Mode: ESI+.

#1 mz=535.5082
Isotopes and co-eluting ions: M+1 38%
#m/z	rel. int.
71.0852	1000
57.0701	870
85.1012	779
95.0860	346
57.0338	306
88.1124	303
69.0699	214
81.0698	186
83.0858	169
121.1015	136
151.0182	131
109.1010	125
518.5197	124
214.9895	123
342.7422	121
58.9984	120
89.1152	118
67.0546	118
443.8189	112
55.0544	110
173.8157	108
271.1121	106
Low-mass fragments fit 85.1012 C6H13+, 71.0852 C5H11+, 57.0701 C4H9+. No confident formula. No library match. tR 1374 s. Collision energy 30.

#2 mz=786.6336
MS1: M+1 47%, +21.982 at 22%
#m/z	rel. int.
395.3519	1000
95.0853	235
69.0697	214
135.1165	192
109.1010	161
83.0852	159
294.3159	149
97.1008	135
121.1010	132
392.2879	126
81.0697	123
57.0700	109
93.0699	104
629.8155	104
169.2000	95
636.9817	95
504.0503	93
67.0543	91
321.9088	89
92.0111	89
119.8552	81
The ion is C45H89NO7P+. Class: Glycerophospholipids. A better scan would help confirm this. tR 1358 s. Collision energy 30.

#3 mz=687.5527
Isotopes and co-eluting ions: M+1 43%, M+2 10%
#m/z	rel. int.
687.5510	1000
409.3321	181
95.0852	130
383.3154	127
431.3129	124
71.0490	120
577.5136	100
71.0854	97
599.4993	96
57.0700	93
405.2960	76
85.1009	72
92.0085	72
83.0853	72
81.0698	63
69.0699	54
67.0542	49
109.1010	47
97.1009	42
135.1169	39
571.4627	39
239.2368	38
The ion is C41H76NaO6+. tR 1353 s. Collision energy 30.

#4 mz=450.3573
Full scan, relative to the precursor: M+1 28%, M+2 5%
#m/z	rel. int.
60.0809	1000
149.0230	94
The ion is C27H48NO4+. A better scan would help confirm this. tR 1343 s. Collision energy 30.

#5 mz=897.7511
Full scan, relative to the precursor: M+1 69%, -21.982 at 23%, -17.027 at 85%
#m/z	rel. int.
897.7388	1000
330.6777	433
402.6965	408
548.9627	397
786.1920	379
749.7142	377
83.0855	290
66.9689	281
Best ion formula, uncertain: C55H102NaO7+. This ion alone may not settle the call. Some main peaks are unassigned, so the spectrum may be mixed. tR 1395 s. Collision energy 30.

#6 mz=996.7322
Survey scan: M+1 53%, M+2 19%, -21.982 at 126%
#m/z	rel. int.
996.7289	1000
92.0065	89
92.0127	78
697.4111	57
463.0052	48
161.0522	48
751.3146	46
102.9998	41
The ion is C54H103NNaO13+. This ion alone may not settle the call. tR 1326 s. Collision energy 30.

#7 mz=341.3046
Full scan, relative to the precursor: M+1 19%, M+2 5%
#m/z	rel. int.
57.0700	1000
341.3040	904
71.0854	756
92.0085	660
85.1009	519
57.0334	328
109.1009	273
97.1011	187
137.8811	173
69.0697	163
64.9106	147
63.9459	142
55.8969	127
Likely the lipid MG 18:0 (C21H42O4, [M+H-H2O]+). tR 1335 s. Collision energy 30.

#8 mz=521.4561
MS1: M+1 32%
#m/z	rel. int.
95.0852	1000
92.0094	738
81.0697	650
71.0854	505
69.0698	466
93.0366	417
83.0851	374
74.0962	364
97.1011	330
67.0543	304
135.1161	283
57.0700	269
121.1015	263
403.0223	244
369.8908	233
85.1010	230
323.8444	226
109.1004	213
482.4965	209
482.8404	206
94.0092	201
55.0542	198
Low-mass fragments fit 95.0852 C7H11+, 81.0697 C6H9+, 71.0854 C5H11+. No confident formula. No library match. tR 1341 s. Collision energy 30.

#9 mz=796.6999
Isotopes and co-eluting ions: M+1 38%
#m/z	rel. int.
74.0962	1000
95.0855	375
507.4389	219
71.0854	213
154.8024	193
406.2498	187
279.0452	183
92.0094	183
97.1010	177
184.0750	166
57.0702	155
Low-mass fragments fit 95.0855 C7H11+, 74.0962 C4H12N+, 71.0854 C5H11+. No confident formula. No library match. tR 1318 s. Collision energy 30.

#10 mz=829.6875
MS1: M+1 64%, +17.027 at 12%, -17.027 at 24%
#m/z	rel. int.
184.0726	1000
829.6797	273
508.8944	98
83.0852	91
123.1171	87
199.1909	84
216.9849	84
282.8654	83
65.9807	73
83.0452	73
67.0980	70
Low-mass fragments fit 123.1171 C9H15+, 83.0852 C6H11+. No confident formula. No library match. tR 1357 s. Collision energy 30.

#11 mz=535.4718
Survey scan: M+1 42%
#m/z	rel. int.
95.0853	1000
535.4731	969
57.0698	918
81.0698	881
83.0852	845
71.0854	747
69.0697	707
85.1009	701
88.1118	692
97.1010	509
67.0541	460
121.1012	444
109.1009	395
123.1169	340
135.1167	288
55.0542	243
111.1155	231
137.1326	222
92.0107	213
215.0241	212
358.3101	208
Ion C34H63O4+, likely [M+H-H2O]+ of C34H64O5; structure open. Class: Glycerolipids. tR 1348 s. Collision energy 30.

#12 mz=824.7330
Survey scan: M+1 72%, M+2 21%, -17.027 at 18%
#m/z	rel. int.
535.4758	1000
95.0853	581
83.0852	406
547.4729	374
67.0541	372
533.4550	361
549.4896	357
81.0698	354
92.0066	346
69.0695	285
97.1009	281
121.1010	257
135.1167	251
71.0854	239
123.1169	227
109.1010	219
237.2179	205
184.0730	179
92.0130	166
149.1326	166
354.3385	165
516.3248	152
Best ion formula, uncertain: C50H98NO7+. tR 1349 s. Collision energy 30.

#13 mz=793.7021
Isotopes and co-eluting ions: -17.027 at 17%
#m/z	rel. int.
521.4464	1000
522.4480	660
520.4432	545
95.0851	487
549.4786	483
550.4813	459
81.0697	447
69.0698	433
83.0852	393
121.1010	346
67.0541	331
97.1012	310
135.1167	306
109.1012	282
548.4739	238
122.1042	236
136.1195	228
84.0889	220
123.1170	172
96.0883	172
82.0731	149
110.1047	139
The ion is C48H93N2O6+. This ion alone may not settle the call. tR 1413 s. Collision energy 30.

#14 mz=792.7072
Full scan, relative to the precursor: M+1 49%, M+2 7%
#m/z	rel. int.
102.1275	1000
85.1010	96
Best ion formula, uncertain: C49H94NO6+. tR 1340 s. Collision energy 30.

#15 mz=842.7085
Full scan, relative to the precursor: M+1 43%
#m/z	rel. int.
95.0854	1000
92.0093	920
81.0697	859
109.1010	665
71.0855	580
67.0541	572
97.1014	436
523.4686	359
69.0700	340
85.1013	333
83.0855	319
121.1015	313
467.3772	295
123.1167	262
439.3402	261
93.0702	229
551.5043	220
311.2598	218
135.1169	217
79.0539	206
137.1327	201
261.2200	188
Low-mass fragments fit 109.1010 C8H13+, 95.0854 C7H11+, 81.0697 C6H9+. No confident formula. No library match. tR 1412 s. Collision energy 30.

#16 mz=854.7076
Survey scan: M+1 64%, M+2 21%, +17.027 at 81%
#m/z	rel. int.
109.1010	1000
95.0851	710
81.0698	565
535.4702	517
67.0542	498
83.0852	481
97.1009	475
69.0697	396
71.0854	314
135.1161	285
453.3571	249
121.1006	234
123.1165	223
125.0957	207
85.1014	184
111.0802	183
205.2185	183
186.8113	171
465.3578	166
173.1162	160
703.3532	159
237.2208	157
Low-mass fragments fit 109.1010 C8H13+, 95.0851 C7H11+, 81.0698 C6H9+. No confident formula. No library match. tR 1392 s. Collision energy 30.

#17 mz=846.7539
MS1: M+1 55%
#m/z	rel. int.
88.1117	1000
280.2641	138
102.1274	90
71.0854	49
Best ion formula, uncertain: C53H100NO6+. tR 1393 s. Collision energy 30.

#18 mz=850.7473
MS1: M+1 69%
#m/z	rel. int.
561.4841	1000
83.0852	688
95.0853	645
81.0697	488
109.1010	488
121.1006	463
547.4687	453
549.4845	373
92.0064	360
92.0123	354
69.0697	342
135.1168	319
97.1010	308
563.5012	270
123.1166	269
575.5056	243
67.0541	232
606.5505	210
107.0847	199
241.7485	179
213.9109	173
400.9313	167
Best ion formula, uncertain: C52H100NO7+. tR 1356 s. Collision energy 30.

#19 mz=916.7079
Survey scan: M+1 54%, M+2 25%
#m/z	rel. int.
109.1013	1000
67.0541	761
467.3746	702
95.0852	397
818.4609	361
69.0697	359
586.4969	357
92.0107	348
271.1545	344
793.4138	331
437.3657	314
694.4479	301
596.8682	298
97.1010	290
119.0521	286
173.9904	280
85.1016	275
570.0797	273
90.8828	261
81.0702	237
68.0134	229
Low-mass fragments fit 109.1013 C8H13+, 95.0852 C7H11+, 67.0541 C5H7+. No confident formula. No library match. tR 1335 s. Collision energy 30.

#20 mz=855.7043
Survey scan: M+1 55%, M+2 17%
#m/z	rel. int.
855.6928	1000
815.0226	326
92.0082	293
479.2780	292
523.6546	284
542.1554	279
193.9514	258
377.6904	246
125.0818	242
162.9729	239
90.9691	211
Best ion formula, uncertain: C52H96NaO7+. This ion alone may not settle the call. Some main peaks are unassigned, so the spectrum may be mixed. tR 1356 s. Collision energy 30.

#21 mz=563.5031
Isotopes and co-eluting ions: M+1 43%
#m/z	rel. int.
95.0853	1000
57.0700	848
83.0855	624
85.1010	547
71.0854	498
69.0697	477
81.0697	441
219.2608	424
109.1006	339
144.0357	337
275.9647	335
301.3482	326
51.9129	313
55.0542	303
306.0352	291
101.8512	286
Ion C36H67O4+, likely [M+H-H2O]+ of C36H68O5; structure open. tR 1396 s. Collision energy 30.

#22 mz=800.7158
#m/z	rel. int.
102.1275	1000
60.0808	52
Low-mass fragments fit 102.1275 C6H16N+, 60.0808 C3H10N+. No confident formula. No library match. The spectrum may be mixed. tR 1387 s. Collision energy 30.

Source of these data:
Source: Mus musculus
Mass spectrometer: Thermo Q Exactive Orbitrap
Preparation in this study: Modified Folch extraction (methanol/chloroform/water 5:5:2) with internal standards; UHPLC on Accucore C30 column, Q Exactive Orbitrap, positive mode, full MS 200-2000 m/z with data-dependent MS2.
Genotype: wild type
Dose: 100 uM
Treatment: even-chain fatty acid mix (FA 16:0, FA 16:1(9Z))
Material: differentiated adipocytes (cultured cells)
Strain: 3T3-L1
Time: 96 h
Title: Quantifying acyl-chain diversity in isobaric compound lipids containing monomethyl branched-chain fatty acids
